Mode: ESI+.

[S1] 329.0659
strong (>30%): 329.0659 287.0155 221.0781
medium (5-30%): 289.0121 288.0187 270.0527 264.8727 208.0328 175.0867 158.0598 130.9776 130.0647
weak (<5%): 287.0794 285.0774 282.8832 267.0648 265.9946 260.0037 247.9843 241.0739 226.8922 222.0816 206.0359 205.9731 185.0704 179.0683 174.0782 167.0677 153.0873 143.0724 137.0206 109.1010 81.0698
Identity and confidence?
Fragments with one fitting formula: 109.1010 C8H13+. No confident formula. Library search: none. RT 66 s.

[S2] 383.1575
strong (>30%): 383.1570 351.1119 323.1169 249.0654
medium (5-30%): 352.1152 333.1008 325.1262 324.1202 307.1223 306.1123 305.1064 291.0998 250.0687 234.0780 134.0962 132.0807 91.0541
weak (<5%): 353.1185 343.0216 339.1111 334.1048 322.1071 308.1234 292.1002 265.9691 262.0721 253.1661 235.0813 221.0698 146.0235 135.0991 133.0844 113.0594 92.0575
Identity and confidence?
Fragments with one fitting formula: 134.0962 C9H12N+, 132.0807 C9H10N+, 91.0541 C7H7+. No confident formula. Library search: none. RT 66 s.

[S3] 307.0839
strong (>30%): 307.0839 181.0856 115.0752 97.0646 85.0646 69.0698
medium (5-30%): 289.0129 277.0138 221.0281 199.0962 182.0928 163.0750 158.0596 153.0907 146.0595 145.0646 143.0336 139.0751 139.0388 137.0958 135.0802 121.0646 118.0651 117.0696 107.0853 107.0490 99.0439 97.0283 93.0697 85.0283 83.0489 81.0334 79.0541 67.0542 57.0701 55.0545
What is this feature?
Tentative composition C12H19O7S+. This ion alone may not settle the call. RT 67 s.

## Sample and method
Sample origin: Alternaria
Mass spectrometer: Q Exactive
Preparation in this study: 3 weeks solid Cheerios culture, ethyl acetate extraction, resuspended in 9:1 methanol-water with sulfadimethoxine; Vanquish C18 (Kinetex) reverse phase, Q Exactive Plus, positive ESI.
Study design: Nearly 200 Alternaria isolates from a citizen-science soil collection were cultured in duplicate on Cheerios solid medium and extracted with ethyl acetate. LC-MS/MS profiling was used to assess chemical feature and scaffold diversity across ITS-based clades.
Time: 3 weeks
Method: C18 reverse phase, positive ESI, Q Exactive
Material: fungal culture extract
Extract: ethyl acetate
Title: Chemical and Genetic Fungal Diversity
Keywords: LCMS, ALTERNARIA
Accession: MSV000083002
